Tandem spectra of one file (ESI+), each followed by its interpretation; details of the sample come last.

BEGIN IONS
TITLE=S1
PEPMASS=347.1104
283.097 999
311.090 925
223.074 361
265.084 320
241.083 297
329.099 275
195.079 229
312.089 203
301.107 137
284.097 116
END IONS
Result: Ion C18H19O7+, likely [M+H]+ of C18H18O7; structure open. Observed at 168 s.

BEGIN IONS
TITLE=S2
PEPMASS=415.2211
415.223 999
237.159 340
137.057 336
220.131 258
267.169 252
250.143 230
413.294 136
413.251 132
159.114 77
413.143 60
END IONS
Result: Ion C23H31N2O5+, likely [M+H]+ of C23H30N2O5; structure open. Observed at 178 s.

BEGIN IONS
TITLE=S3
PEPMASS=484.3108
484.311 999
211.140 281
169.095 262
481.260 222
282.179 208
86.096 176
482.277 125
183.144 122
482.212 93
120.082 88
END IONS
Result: Low-mass fragments fit 86.096 C5H12N+. Possible markers: 86.096 (leucine or isoleucine immonium). Observed at 148 s.

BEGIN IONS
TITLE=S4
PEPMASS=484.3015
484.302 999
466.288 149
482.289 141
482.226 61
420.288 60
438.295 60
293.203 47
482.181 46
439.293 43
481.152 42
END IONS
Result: Precursor loses CH2O2 to 438.295. Observed at 197 s.

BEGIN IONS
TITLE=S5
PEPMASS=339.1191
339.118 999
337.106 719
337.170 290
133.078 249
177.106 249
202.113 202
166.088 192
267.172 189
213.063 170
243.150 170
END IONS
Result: Ion formula C18H20NaO5+; adduct and structure open. Another ion of the same compound would help confirm this. Observed at 172 s.

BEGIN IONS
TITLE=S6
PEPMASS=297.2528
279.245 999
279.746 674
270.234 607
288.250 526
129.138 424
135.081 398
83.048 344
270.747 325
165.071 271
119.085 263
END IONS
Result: Low-mass fragments fit 129.138 C7H17N2+, 119.085 C9H11+. Observed at 162 s.

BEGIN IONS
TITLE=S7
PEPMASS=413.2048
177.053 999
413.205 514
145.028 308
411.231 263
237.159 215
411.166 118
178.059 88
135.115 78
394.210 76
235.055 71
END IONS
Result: Ion C23H29N2O5+, likely [M+H]+ of C23H28N2O5; structure open. Likely class: Cinnamic acids and derivatives. Confidence 0.90. Observed at 196 s.
Structure candidates for C23H28N2O5 [M+H]+, most likely first: COc1cc(C=CC(=O)NCCCCNC(=O)CCc2ccc(O)cc2)ccc1O (in silico) (0.13); something else (0.87)
Assigned peaks: m/z 135.115 C10H15+; m/z 145.028 C9H5O2+; m/z 177.053 C10H9O3+; m/z 237.159 C13H21N2O2+ loss of C10H8O3; m/z 413.205 C23H29N2O5+ precursor

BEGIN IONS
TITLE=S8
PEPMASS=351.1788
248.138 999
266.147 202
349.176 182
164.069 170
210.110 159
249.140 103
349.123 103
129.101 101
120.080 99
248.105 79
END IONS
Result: Low-mass fragments fit 120.080 C8H10N+. Observed at 148 s.

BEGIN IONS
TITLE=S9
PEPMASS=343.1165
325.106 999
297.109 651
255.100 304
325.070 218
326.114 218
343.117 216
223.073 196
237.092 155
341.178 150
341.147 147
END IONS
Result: Ion C19H19O6+, likely [M+H]+ of C19H18O6; structure open. Observed at 197 s.

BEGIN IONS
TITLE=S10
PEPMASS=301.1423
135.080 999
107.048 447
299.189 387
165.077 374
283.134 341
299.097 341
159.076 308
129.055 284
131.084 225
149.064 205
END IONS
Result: Low-mass fragments fit 135.080 C9H11O+, 131.084 C10H11+. Observed at 161 s.

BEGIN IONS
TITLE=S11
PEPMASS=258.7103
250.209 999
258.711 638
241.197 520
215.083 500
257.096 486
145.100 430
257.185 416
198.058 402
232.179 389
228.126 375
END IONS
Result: No confident match or formula. Observed at 165 s.

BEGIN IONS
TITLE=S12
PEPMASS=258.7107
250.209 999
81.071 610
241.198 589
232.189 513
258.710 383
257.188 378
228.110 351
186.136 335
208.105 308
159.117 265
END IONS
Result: No confident match or formula. Observed at 189 s.

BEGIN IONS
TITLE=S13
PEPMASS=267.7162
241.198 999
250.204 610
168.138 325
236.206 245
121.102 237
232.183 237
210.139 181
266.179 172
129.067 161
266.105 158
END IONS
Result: No confident match or formula. Observed at 165 s.

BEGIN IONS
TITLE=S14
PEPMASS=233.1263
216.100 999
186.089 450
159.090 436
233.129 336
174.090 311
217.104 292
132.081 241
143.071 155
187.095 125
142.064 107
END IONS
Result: Precursor loses NH3 to 216.100. Low-mass fragments fit 159.090 C10H11N2+, 142.064 C10H8N+, 132.081 C9H10N+. Possible markers: 159.090 (tryptophan immonium). Observed at 153 s.

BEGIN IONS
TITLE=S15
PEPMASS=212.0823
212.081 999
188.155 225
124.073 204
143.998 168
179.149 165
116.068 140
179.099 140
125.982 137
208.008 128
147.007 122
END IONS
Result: Unassigned. Observed at 194 s.

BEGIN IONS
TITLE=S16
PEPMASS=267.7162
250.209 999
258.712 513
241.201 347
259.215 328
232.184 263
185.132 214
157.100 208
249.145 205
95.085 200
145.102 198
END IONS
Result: Not annotated. Observed at 187 s.

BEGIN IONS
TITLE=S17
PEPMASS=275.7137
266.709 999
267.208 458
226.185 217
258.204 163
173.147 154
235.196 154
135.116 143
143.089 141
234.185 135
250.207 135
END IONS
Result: Unassigned. Observed at 192 s.

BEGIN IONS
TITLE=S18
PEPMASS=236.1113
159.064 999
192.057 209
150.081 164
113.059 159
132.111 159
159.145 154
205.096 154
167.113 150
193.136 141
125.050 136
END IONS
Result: Low-mass fragments fit 113.059 C6H9O2+. Observed at 161 s.

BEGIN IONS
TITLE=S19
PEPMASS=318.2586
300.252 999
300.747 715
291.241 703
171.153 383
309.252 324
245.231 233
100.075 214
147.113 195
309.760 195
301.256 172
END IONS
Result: Low-mass fragments fit 100.075 C5H10NO+. Observed at 186 s.

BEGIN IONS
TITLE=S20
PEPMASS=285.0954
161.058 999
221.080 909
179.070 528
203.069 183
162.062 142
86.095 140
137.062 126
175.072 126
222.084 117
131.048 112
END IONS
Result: Precursor loses CH2O2 + H2O to 221.080. Observed at 134 s.

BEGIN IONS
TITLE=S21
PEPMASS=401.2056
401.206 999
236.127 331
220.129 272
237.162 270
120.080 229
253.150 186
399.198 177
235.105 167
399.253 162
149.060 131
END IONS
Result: Low-mass fragments fit 120.080 C8H10N+. Possible markers: 120.080 (phenylalanine immonium). Observed at 166 s.

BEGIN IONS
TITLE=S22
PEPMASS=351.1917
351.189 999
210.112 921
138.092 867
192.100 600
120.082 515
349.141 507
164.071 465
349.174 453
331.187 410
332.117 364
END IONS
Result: No annotation. Observed at 145 s.

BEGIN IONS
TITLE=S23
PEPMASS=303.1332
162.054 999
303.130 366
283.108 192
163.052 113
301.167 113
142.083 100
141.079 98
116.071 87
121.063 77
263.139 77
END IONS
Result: Ion formula probably C16H19N2O4+. Confidence 0.79. Observed at 139 s.
Assigned peaks: m/z 116.071 C5H10NO2+ loss of C11H9NO2; m/z 162.054 C9H8NO2+ loss of C7H11NO2; m/z 303.130 C16H19N2O4+ precursor

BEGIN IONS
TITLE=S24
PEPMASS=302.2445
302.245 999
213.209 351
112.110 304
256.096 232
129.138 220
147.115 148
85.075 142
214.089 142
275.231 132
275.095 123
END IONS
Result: Low-mass fragments fit 129.138 C7H17N2+. Observed at 190 s.

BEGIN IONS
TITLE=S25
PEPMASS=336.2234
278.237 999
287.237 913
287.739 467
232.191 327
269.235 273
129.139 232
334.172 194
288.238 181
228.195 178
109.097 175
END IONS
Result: Low-mass fragments fit 129.139 C7H17N2+. Observed at 185 s.

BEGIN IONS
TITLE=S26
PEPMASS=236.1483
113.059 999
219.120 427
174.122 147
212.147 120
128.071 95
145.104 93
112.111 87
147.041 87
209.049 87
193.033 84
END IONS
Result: Ion formula probably C10H22NO5+. Confidence 0.70. Observed at 156 s.
Assigned peaks: m/z 112.111 C7H14N+ loss of C3H8O5; m/z 113.059 C6H9O2+ loss of C4H13NO3

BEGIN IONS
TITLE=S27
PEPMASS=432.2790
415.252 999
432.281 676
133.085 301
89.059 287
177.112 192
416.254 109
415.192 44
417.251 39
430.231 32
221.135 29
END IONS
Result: Precursor loses NH3 to 415.252. Low-mass fragments fit 89.059 C4H9O2+. Possible markers: 89.059 (polyethylene glycol unit). Observed at 136 s.

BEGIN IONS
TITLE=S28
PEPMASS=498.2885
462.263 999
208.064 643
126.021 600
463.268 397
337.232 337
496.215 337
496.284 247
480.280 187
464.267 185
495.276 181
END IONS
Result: Ion formula probably C26H44NO6S+. Observed at 175 s.

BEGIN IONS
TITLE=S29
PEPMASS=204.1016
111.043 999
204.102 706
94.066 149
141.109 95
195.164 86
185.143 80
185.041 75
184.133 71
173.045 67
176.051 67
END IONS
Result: Ion formula probably C12H14NO2+. Confidence 0.68. Observed at 167 s.
Assigned peaks: m/z 111.043 C6H7O2+ loss of C6H7N; m/z 204.102 C12H14NO2+ precursor

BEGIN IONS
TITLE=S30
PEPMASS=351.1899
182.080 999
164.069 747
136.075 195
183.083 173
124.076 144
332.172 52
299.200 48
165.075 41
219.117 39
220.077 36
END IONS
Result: Ion C18H27N2O5+, likely [M+H]+ of C18H26N2O5; structure open. A better scan would help confirm this. Confidence 0.76. Observed at 189 s.
Assigned peaks: m/z 124.076 C7H10NO+; m/z 136.075 C8H10NO+; m/z 182.080 C9H12NO3+ loss of C9H15NO2

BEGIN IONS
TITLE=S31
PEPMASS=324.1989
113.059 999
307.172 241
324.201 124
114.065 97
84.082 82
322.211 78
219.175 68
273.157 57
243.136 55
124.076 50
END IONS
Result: Precursor loses NH3 to 307.172. Low-mass fragments fit 113.059 C6H9O2+. Ranked ion formulas (unconfirmed): C18H30NO2S+, score 0.11. Observed at 180 s.

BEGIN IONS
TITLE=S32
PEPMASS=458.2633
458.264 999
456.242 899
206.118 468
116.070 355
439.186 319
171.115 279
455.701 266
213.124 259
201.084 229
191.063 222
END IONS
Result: Ion formula C25H36N3O5+; adduct and structure open. A better scan would help confirm this. Observed at 142 s.

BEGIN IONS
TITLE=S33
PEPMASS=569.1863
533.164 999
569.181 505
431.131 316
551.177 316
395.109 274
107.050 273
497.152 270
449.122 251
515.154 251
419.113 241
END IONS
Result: Precursor loses 2 H2O to 533.164, 3 H2O to 515.154. Ranked ion formulas (unconfirmed): C30H30N2NaO8+, score 0.09. Observed at 173 s.

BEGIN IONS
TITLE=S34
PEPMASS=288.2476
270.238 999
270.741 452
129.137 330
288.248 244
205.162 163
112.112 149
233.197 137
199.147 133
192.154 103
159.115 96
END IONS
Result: Low-mass fragments fit 112.112 C7H14N+. Observed at 195 s.

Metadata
Sample origin: Mus musculus
MS platform: maXis
This injection: material: feces; treatment: saline, Streptococcus
Project: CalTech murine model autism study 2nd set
